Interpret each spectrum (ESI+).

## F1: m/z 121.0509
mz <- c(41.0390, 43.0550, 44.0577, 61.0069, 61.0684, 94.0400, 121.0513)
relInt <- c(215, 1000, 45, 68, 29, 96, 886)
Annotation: Ion formula C5H5N4+; adduct and structure open. It comes off at 10.6 min.

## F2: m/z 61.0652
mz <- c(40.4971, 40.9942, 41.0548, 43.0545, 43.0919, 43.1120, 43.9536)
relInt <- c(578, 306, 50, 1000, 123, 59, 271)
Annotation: Tentative composition C3H9O+. Much of the strong signal is not assigned to this ion. It comes off at 29.5 min.

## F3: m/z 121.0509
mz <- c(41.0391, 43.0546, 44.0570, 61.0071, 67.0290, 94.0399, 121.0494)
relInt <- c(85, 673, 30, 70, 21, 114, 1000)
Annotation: Ion formula C5H5N4+; adduct and structure open. It comes off at 26.4 min.

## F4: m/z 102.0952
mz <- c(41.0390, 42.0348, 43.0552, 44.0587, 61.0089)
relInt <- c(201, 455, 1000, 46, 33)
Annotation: No confident formula. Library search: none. It comes off at 17.6 min.

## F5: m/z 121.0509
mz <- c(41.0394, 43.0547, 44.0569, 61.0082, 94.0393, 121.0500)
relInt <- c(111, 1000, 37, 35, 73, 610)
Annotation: Ion formula C5H5N4+; adduct and structure open. Much of the strong signal is not assigned to this ion. It comes off at 12.1 min.

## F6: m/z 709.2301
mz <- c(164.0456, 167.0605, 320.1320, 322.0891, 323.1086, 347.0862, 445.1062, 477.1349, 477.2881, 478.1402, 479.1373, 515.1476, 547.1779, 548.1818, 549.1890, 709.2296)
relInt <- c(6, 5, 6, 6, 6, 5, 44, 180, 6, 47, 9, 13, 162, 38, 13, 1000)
ann <- c(NA, NA, NA, NA, NA, NA, "C20H22NaO10+", NA, NA, NA, NA, "C24H28NaO11+", NA, NA, "C25H34NaO12+", "C31H42NaO17+ precursor")
Annotation: Tentatively CC=C1C(OC2OC(CO)C(O)C(O)C2O)OC=C(C(=O)OC)C1CC(=O)OC1C(CO)OC(OCCc2ccc(O)cc2)C(O)C1O or a related isomer (C31H42O17, [M+Na]+). It comes off at 23.3 min.

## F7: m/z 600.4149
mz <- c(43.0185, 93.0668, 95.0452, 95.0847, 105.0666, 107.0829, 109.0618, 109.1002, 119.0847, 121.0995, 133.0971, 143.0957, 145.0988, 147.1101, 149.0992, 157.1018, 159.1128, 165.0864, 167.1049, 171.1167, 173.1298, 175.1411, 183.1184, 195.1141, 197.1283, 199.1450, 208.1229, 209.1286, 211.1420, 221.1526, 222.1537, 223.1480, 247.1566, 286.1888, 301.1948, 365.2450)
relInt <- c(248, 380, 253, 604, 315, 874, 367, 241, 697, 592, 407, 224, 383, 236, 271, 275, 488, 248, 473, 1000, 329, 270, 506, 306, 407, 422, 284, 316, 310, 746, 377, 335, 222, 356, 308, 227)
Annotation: Fragments with one fitting formula: 171.1167 C13H15+, 119.0847 C9H11+, 109.1002 C8H13+, 95.0847 C7H11+, 43.0185 C2H3O+. No confident formula. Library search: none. It comes off at 36.0 min.

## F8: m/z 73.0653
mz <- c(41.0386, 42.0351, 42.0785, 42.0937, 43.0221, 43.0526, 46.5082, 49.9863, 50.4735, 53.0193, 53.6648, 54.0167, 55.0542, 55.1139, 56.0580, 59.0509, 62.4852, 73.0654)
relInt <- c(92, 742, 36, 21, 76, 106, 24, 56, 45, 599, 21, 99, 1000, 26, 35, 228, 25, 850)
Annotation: Tentative composition C4H9O+. This spectrum alone may not be enough to confirm it. It comes off at 11.9 min.

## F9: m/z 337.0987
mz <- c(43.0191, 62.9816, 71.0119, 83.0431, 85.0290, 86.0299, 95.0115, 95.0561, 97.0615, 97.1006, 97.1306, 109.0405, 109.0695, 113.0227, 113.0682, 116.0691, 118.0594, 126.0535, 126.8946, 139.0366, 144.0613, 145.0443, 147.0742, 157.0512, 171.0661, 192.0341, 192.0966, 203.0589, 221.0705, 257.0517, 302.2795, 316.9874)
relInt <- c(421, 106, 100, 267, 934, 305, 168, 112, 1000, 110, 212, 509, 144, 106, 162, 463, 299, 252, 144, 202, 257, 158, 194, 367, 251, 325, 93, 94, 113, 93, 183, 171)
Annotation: Fragments with one fitting formula: 116.0691 C5H10NO2+, 113.0227 C5H5O3+, 97.1006 C7H13+, 85.0290 C4H5O2+, 71.0119 C3H3O2+. No confident formula. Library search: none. It comes off at 4.1 min.

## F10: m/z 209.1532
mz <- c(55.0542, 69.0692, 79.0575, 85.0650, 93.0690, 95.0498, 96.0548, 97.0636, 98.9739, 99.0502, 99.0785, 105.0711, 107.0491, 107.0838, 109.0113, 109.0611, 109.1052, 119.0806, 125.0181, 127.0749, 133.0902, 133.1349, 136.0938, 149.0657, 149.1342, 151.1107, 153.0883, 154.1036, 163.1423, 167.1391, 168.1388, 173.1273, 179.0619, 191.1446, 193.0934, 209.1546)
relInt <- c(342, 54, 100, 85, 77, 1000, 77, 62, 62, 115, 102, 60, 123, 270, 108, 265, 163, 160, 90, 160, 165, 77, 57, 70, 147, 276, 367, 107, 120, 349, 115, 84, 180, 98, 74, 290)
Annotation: Ion formula C13H21O2+; adduct and structure open. Much of the strong signal is not assigned to this ion. It comes off at 20.9 min.

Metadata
Sample origin: Fraxinus excelsior
Acquired on: 6520 Q-TOF LC/MS (Agilent)
Material: leaf
Extract: 80% methanol
Genotype: tree genotype G
Health: high susceptibility to ash dieback
Study: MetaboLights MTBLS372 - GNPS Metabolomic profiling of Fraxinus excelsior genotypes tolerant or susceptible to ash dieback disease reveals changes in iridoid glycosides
